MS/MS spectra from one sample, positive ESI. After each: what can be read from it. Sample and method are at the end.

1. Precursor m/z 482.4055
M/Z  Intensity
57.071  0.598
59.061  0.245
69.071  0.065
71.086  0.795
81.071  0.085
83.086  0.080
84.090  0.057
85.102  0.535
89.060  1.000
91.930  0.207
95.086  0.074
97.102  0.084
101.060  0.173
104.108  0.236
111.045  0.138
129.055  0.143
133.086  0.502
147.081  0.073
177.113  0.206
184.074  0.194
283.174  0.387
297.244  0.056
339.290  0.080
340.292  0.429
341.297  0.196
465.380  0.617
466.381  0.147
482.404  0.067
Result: Tentative composition C25H56NO7+. (p = 0.69). RT 3.9 min.

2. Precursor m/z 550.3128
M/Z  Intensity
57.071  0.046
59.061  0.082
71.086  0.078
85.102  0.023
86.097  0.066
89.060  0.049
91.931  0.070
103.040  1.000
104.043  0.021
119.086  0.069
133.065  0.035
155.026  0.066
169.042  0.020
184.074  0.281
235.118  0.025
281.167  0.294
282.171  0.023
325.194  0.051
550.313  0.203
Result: Fragments: 325.194 C19H30ClO2+, 281.167 C17H26ClO+, 155.026 C8H8ClO+, 119.086 C9H11+, 103.040 C4H7O3+, 71.086 C5H11+. Tentative composition C27H49ClNO8+. (p = 0.61). RT 4.1 min.

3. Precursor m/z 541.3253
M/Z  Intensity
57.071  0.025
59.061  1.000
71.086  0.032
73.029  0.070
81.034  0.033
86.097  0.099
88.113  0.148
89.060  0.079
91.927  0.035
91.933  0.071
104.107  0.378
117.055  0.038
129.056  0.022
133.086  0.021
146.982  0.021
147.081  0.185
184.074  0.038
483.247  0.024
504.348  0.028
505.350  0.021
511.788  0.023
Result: Ion formula C27H51NaO7P+; adduct and structure open. This ion alone may not settle the call. Some main peaks are unassigned, so the spectrum may be mixed. RT 4.0 min.

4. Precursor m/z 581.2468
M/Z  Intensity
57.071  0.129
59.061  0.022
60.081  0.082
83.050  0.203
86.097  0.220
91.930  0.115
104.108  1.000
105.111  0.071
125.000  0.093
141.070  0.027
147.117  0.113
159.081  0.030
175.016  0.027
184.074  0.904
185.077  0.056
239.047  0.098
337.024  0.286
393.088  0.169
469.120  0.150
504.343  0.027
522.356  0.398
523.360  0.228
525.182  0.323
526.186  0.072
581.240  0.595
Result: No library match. No confident formula. Small ions: 104.108 C5H14NO+, 86.097 C5H12N+, 60.081 C3H10N+, 57.071 C4H9+. RT 4.1 min.

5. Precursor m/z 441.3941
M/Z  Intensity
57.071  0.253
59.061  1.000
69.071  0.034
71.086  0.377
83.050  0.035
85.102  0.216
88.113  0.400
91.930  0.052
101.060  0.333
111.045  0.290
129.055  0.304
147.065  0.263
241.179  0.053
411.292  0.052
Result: Fragment formulas: 129.055 C6H9O3+, 101.060 C5H9O2+, 71.086 C5H11+. Ion C27H53O4+, likely [M+H]+ of C27H52O4; structure open. Likely class: Fatty Acyls. (p = 0.90). RT 4.0 min.
Ranked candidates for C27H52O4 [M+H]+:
  CCCCCCCCCCCCCOC(=O)CCCCC(=O)OCCCCCCCC (in silico) 0.14
  something else 0.86

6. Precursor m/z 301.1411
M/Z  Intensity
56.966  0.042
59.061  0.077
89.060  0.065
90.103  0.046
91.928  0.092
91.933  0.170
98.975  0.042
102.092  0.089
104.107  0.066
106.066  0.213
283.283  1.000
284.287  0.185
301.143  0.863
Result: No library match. No confident formula. Small ions: 106.066 C7H8N+, 104.107 C5H14NO+, 89.060 C4H9O2+, 59.061 C2H7N2+. RT 4.0 min.

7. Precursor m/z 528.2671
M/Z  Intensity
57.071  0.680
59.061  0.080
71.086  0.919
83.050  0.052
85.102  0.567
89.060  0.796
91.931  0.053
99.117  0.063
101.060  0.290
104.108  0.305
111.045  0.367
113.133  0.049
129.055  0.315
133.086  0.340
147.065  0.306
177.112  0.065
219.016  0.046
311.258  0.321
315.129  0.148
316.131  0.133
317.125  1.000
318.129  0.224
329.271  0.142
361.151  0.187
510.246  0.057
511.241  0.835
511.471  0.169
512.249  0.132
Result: Tentative composition C25H44ClNNaO7+. This ion alone may not settle the call. (p = 0.53). RT 4.1 min.

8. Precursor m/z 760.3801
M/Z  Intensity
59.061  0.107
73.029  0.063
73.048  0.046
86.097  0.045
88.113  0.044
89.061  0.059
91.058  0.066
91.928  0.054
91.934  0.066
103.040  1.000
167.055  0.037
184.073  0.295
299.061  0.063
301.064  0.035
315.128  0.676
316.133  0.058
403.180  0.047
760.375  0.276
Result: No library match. No confident formula. Small ions: 103.040 C4H7O3+, 89.061 C4H9O2+, 73.029 C3H5O2+, 59.061 C2H7N2+. RT 4.1 min.

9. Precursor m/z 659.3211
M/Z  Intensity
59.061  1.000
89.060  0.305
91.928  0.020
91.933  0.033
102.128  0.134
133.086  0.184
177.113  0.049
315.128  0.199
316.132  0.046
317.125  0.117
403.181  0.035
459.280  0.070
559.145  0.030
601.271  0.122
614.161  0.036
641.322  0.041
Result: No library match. No confident formula. Small ions: 102.128 C6H16N+, 89.060 C4H9O2+, 59.061 C2H7N2+. RT 4.0 min.

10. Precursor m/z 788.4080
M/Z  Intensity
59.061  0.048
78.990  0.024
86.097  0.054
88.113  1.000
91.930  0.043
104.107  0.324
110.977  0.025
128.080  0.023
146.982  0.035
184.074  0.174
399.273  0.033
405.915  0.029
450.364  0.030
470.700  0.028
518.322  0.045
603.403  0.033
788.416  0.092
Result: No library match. No confident formula. Small ions: 104.107 C5H14NO+, 88.113 C5H14N+, 86.097 C5H12N+. RT 3.9 min.

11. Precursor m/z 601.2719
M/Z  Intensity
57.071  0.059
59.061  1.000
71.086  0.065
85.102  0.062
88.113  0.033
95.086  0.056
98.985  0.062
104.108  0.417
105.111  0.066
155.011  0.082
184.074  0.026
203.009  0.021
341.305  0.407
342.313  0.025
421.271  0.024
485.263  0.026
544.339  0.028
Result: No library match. No confident formula. Small ions: 104.108 C5H14NO+, 85.102 C6H13+, 71.086 C5H11+, 59.061 C2H7N2+, 57.071 C4H9+. RT 4.0 min.

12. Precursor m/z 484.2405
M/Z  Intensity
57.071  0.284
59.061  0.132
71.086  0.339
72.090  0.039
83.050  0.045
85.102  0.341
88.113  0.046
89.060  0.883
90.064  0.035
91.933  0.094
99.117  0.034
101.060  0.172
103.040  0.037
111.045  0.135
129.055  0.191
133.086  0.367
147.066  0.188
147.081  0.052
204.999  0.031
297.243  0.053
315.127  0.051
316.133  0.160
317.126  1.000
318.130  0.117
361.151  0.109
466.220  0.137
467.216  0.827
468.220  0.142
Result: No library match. Tentative formulas, best first: C21H34N5O8+ 0.20. Losses from the precursor: NH3 to 467.216. Small ions: 89.060 C4H9O2+, 85.102 C6H13+, 71.086 C5H11+, 59.061 C2H7N2+, 57.071 C4H9+. RT 4.2 min.

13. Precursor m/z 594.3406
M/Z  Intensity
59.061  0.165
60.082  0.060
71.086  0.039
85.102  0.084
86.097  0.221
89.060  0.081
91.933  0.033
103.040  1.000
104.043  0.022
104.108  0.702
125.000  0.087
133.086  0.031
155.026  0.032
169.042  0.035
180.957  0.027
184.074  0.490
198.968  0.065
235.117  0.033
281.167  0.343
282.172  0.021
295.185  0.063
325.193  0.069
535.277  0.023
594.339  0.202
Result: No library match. Tentative formulas, best first: C28H53NO10P+ 0.36. Small ions: 104.108 C5H14NO+, 103.040 C4H7O3+, 86.097 C5H12N+, 85.102 C6H13+, 59.061 C2H7N2+. RT 4.0 min.

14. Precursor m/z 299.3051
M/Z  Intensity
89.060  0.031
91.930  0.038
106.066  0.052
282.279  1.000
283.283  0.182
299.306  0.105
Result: Tentatively N-(2-aminoethyl)hexadecanamide, CCCCCCCCCCCCCCCC(=O)NCCN or a related isomer (C18H38N2O, [M+H]+). (p = 0.60). RT 4.0 min.
Ranked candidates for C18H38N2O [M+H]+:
  N-(2-aminoethyl)hexadecanamide, CCCCCCCCCCCCCCCC(=O)NCCN 0.60
  something else 0.40

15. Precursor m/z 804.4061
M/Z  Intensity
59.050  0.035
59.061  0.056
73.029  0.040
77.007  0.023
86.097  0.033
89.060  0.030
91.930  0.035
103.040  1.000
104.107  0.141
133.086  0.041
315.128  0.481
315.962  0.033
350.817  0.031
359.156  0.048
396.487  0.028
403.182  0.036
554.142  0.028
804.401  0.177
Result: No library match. No confident formula. Small ions: 104.107 C5H14NO+, 103.040 C4H7O3+, 59.061 C2H7N2+. RT 4.0 min.

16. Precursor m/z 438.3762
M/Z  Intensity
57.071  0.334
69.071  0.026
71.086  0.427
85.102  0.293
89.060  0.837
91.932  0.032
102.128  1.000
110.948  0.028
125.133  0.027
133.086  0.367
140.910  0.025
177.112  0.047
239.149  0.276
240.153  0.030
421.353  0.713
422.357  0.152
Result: Peaks explained: 421.353 C23H49O6+, 71.086 C5H11+, 57.071 C4H9+. Tentative composition C23H52NO6+. Likely class: Organooxygen compounds. (p = 0.77). RT 3.9 min.

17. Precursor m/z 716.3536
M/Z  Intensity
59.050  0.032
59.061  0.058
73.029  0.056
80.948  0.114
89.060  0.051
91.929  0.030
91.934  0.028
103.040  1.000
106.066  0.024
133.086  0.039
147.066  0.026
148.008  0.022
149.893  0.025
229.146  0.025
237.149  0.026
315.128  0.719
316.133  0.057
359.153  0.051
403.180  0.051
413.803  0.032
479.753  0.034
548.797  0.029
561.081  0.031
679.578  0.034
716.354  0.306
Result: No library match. No confident formula. Small ions: 103.040 C4H7O3+, 89.060 C4H9O2+, 73.029 C3H5O2+, 59.061 C2H7N2+. RT 4.1 min.

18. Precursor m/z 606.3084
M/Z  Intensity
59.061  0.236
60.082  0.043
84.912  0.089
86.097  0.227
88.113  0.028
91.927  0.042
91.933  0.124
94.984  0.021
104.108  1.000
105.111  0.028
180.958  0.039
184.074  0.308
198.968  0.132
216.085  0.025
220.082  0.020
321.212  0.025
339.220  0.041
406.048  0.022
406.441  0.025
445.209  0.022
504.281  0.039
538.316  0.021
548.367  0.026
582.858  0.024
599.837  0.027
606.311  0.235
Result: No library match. No confident formula. Small ions: 104.108 C5H14NO+, 86.097 C5H12N+, 59.061 C2H7N2+. RT 4.0 min.

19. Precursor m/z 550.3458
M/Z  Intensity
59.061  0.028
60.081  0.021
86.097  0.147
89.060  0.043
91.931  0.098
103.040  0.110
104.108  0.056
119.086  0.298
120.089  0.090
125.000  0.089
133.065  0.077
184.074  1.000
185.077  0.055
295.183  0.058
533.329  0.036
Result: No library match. No confident formula. Small ions: 119.086 C9H11+, 104.108 C5H14NO+, 103.040 C4H7O3+, 86.097 C5H12N+. RT 3.9 min.

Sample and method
Species: Homo sapiens
Mass spectrometer: Q-Exactive
Preparation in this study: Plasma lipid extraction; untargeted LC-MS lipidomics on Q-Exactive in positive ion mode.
Method: positive mode LC-MS, Q-Exactive
Clinical group: normal control
Material: plasma
Dataset: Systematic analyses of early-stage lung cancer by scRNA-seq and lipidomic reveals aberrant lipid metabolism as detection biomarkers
